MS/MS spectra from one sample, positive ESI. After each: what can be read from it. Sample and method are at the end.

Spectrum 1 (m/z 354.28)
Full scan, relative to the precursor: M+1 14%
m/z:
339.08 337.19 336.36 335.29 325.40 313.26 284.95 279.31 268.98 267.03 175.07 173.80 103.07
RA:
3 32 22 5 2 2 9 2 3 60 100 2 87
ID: Ion formula probably C17H40NO6+. This spectrum alone may not be enough to confirm it. RT 816 s. Energy setting: 35.

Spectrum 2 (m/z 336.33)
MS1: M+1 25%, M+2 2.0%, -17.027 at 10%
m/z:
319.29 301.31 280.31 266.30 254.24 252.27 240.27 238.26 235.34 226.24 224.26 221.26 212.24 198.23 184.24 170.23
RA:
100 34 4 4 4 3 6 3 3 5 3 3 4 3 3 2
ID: Ion formula probably C22H42NO+. This spectrum alone may not be enough to confirm it. RT 821 s. Energy setting: 35.

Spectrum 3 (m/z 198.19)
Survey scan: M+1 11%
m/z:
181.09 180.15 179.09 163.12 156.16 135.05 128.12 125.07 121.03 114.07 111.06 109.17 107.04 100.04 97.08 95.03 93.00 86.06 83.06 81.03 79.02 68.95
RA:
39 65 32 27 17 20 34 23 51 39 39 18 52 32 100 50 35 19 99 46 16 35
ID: Ion formula probably C12H24NO+. This spectrum alone may not be enough to confirm it. RT 739 s. Energy setting: 35.

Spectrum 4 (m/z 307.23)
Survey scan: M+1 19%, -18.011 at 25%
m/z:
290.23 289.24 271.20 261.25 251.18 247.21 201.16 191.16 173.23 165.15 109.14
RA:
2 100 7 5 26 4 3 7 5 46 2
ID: Ion formula probably C19H31O3+. This spectrum alone may not be enough to confirm it. RT 868 s. Energy setting: 35.

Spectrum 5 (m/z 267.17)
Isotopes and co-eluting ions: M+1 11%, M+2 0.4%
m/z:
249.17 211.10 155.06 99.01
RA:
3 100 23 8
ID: Ion formula probably C12H28O4P+. This spectrum alone may not be enough to confirm it. RT 707 s. Energy setting: 35.

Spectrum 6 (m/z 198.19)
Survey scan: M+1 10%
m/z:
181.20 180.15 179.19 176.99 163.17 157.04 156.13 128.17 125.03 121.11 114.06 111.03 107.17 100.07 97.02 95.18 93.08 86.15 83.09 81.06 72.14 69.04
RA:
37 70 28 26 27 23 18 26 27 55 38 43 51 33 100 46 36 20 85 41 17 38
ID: Ion formula probably C12H24NO+. This spectrum alone may not be enough to confirm it. RT 633 s. Energy setting: 35.

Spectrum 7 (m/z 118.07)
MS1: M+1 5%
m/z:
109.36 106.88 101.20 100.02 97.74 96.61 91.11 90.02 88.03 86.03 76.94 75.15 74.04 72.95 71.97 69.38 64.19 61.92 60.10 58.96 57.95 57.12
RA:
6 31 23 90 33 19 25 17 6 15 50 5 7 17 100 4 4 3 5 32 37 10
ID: Ion formula probably C8H8N+. This spectrum alone may not be enough to confirm it. RT 749 s. Energy setting: 35.

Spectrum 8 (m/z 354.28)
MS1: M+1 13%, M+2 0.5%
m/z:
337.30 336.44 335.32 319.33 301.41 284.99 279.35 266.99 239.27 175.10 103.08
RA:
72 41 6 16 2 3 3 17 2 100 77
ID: Ion formula probably C17H40NO6+. This spectrum alone may not be enough to confirm it. RT 743 s. Energy setting: 35.

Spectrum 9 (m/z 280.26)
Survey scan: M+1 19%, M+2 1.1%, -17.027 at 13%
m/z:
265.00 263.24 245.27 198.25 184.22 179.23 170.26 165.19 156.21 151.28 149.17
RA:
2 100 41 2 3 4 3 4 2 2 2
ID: Ion formula probably C18H34NO+. This spectrum alone may not be enough to confirm it. RT 820 s. Energy setting: 35.

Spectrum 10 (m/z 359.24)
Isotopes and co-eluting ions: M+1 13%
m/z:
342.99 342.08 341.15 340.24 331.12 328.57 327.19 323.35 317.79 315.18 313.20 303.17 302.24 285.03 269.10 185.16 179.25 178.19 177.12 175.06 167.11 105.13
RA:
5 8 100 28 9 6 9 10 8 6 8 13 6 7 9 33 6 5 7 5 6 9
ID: Ion formula probably C15H31N6O4+. This spectrum alone may not be enough to confirm it. RT 660 s. Energy setting: 35.

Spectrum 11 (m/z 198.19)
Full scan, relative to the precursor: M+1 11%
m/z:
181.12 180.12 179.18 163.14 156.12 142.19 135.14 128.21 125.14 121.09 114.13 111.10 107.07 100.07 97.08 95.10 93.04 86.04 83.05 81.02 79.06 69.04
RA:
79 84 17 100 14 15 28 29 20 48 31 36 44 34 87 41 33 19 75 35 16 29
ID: Ion formula probably C12H24NO+. This spectrum alone may not be enough to confirm it. RT 833 s. Energy setting: 35.

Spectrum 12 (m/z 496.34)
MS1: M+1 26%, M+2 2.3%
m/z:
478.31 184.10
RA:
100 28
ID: Ion formula probably C24H51NO7P+. This spectrum alone may not be enough to confirm it. RT 664 s. Energy setting: 35.

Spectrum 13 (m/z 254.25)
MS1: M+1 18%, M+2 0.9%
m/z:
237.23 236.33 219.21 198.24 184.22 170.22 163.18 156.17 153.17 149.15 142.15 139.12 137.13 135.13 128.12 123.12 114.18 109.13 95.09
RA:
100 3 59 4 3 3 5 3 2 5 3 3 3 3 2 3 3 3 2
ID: Ion formula probably C16H32NO+. This spectrum alone may not be enough to confirm it. RT 795 s. Energy setting: 35.

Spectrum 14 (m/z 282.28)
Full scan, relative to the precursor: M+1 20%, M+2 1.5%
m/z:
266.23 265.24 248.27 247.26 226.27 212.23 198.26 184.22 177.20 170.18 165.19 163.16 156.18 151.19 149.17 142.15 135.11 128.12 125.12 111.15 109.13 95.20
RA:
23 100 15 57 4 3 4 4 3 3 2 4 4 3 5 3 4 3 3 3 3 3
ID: Ion formula probably C18H36NO+. This spectrum alone may not be enough to confirm it. RT 879 s. Energy setting: 35.

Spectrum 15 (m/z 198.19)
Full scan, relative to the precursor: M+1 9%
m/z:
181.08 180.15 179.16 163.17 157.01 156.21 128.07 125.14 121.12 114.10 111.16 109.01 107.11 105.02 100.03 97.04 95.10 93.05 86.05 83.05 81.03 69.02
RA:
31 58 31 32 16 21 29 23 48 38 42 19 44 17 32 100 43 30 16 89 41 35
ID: Ion formula probably C12H24NO+. This spectrum alone may not be enough to confirm it. RT 679 s. Energy setting: 35.

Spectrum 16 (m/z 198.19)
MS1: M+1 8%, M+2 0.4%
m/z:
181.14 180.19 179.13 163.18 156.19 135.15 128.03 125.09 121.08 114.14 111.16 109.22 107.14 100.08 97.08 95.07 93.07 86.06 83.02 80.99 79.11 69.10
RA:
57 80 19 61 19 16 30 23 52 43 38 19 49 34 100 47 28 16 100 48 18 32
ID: Ion formula probably C12H24NO+. This spectrum alone may not be enough to confirm it. RT 792 s. Energy setting: 35.

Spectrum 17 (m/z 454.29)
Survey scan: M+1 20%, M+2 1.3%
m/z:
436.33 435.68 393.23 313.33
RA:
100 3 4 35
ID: Ion formula probably C21H45NO7P+. This spectrum alone may not be enough to confirm it. RT 661 s. Energy setting: 35.

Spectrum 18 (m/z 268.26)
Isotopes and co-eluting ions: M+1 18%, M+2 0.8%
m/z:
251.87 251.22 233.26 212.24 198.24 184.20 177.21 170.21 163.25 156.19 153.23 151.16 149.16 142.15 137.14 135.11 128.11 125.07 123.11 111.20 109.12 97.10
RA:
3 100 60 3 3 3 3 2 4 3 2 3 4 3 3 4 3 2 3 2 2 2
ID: Ion formula probably C17H34NO+. This spectrum alone may not be enough to confirm it. RT 838 s. Energy setting: 35.

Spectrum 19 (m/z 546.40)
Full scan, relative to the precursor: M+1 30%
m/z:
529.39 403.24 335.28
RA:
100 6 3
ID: Ion formula probably C29H56NO8+. This spectrum alone may not be enough to confirm it. RT 774 s. Energy setting: 35.

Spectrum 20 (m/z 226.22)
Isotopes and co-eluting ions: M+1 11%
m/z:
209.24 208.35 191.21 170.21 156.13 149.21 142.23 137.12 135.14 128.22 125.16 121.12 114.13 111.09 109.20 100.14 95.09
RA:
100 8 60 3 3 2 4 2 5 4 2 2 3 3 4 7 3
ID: Ion formula probably C14H28NO+. This spectrum alone may not be enough to confirm it. RT 706 s. Energy setting: 35.

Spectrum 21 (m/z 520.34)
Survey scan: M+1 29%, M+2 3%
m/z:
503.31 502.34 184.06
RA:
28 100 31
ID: Ion formula probably C26H51NO7P+. This spectrum alone may not be enough to confirm it. RT 639 s. Energy setting: 35.

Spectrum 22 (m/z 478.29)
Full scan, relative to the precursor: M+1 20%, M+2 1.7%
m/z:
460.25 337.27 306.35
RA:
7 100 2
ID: Ion formula probably C23H45NO7P+. This spectrum alone may not be enough to confirm it. RT 626 s. Energy setting: 35.

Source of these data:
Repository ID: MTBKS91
